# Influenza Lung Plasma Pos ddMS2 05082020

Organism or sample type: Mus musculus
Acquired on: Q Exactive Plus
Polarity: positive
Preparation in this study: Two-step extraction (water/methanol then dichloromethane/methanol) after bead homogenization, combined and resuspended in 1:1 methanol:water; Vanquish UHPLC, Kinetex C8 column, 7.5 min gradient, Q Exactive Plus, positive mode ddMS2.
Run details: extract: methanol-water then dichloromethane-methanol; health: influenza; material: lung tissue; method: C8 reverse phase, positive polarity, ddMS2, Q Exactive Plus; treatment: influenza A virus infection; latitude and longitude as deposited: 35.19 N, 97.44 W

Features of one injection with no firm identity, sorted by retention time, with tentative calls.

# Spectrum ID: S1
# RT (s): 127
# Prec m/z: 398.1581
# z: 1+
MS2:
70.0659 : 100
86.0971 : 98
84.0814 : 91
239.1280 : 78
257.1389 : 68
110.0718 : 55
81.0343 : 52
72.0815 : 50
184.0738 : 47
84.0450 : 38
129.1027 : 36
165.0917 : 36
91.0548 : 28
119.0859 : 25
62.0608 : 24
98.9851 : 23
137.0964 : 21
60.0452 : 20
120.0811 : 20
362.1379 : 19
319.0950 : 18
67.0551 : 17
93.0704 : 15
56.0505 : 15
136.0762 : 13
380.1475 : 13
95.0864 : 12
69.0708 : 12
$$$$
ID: Small ions: 136.0762 C8H10NO+, 129.1027 C6H13N2O+, 120.0811 C8H10N+, 119.0859 C9H11+, 110.0718 C5H8N3+, 95.0864 C7H11+, 93.0704 C7H9+, 91.0548 C7H7+, 86.0971 C5H12N+, 84.0814 C5H10N+, 84.0450 C4H6NO+, 81.0343 C5H5O+, 72.0815 C4H10N+, 70.0659 C4H8N+, 69.0708 C5H9+, 67.0551 C5H7+, 62.0608 C2H8NO+, 60.0452 C2H6NO+, 56.0505 C3H6N+.

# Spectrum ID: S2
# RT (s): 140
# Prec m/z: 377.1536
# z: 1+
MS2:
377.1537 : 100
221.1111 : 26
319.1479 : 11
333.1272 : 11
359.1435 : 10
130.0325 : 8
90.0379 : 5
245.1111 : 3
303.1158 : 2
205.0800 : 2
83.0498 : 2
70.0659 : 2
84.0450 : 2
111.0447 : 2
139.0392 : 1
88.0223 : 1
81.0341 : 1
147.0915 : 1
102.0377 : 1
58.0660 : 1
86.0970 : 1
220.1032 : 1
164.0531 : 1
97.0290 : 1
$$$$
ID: Small ions: 111.0447 C6H7O2+, 84.0450 C4H6NO+, 83.0498 C5H7O+, 81.0341 C5H5O+, 70.0659 C4H8N+. Candidate ion formulas, none certain: C19H25N2O4S+ (93% of fragment height).

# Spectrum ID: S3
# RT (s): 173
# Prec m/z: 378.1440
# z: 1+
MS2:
286.0979 : 100 C18H12N3O+ loss of C3H8O3
378.1454 : 64 C21H20N3O4+ (precursor)
346.1190 : 24 C20H16N3O3+ loss of CH4O
261.1024 : 23 C17H13N2O+
107.0497 : 10 C7H7O+
115.0547 : 9 C9H7+
361.1976 : 9
259.0865 : 8
140.0497 : 6 C10H6N+
346.1740 : 5
318.1234 : 5
332.1037 : 5 C19H14N3O3+ loss of C2H6O
91.0548 : 4 C7H7+
57.0708 : 4 C4H9+
258.1030 : 3
$$$$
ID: Tentative composition C21H20N3O4+. Confidence 0.54.

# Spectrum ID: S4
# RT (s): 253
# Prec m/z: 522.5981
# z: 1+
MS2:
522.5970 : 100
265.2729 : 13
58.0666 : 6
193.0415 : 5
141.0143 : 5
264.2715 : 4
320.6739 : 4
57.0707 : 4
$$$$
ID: Tentative composition C36H76N+.

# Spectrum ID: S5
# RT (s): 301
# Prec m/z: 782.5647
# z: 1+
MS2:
86.0970 : 100 C5H12N+
184.0737 : 87
146.9820 : 82 C2H5NaO4P+
599.5014 : 38 C37H68NaO4+
782.5662 : 34 C42H82NNaO8P+ (precursor)
723.4925 : 32
125.0001 : 23
81.0706 : 20 C6H9+
95.0861 : 19 C7H11+
71.0737 : 17
57.0707 : 17 C4H9+
67.0550 : 17 C5H7+
69.0706 : 14 C5H9+
71.0862 : 13 C5H11+
83.0861 : 11 C6H11+
55.0551 : 11 C4H7+
577.5189 : 8 C35H70NaO4+
85.1018 : 7 C6H13+
93.0706 : 7 C7H9+
109.1015 : 7 C8H13+
60.0816 : 7 C3H10N+
79.0549 : 6 C6H7+
97.1016 : 6 C7H13+
56.0504 : 6 C3H6N+
121.1014 : 5 C9H13+
98.9849 : 4
135.1173 : 4
188.0086 : 4
$$$$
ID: Ion C42H82NNaO8P+, likely [M+Na]+ of C42H82NO8P; structure open. Class: Glycerophospholipids. Confidence 0.72.

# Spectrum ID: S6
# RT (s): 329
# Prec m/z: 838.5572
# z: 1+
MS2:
184.0738 : 100 C5H15NO4P+
86.0971 : 40 C5H12N+
653.5499 : 30
125.0002 : 23 C2H6O4P+
67.0550 : 9 C5H7+
81.0706 : 8 C6H9+
91.0548 : 7 C7H7+
60.0816 : 7 C3H10N+
95.0861 : 6 C7H11+
79.0549 : 5 C6H7+
71.0737 : 5
146.9824 : 4
93.0704 : 4 C7H9+
98.9847 : 4
71.0863 : 4
105.0703 : 4
131.0860 : 3
$$$$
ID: Likely the lipid PS 40:5 (C46H80NO10P, [M+H]+). A better scan would help confirm this. Confidence 0.79.

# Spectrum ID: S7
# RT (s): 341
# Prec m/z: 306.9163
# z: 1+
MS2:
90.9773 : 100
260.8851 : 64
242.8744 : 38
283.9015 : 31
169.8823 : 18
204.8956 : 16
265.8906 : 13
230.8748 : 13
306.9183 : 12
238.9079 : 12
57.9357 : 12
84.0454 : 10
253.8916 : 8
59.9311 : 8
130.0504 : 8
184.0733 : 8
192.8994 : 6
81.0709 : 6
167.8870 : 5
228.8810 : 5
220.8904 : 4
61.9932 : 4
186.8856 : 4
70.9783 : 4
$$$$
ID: Likely inorganic or metal-containing ion. Confidence 0.80.

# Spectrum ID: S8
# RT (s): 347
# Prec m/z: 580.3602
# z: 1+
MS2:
184.0740 : 100 C5H15NO4P+
86.0971 : 44 C5H12N+
395.3525 : 33 C25H47O3+
125.0004 : 27 C2H6O4P+
88.0400 : 26 C3H6NO2+
98.9849 : 23 H4O4P+
580.3630 : 19 C28H55NO9P+ (precursor)
106.0505 : 13 C3H8NO3+
55.0551 : 12 C4H7+
69.0707 : 11 C5H9+
81.0705 : 11 C6H9+
155.0105 : 9 C3H8O5P+
97.1018 : 9 C7H13+
83.0863 : 8 C6H11+
57.0707 : 8 C4H9+
67.0552 : 7 C5H7+
95.0860 : 7 C7H11+
439.3424 : 7 C26H47O5+
408.3469 : 7
71.0863 : 7 C5H11+
536.6088 : 6
321.3172 : 6 C22H41O+
85.1019 : 6 C6H13+
104.1074 : 5 C5H14NO+
173.0213 : 5 C3H10O6P+
534.5515 : 5
162.8880 : 4
$$$$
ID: Tentative composition C28H55NO9P+. Class: Glycerophospholipids. Confidence 0.81.

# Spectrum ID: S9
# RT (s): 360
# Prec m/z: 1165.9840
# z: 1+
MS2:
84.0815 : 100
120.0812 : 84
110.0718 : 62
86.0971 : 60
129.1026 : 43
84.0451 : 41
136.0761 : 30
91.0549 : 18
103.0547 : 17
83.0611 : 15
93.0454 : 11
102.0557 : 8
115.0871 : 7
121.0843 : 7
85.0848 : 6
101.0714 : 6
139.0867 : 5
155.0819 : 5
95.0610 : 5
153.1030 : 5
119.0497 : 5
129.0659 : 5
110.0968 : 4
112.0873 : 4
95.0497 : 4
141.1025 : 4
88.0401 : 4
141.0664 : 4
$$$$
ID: Small ions: 120.0812 C8H10N+, 115.0871 C5H11N2O+, 110.0718 C5H8N3+, 103.0547 C8H7+, 102.0557 C4H8NO2+, 101.0714 C4H9N2O+, 93.0454 C5H5N2+, 91.0549 C7H7+, 86.0971 C5H12N+, 84.0815 C5H10N+, 84.0451 C4H6NO+, 83.0611 C4H7N2+.

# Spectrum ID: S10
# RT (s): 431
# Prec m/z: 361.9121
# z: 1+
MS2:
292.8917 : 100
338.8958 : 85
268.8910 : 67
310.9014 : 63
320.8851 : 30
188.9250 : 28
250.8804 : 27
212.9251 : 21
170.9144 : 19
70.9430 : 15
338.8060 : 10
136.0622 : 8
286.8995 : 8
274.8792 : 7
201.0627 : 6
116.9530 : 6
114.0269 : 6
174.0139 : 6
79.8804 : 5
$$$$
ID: Likely inorganic or metal-containing ion. Confidence 0.80.
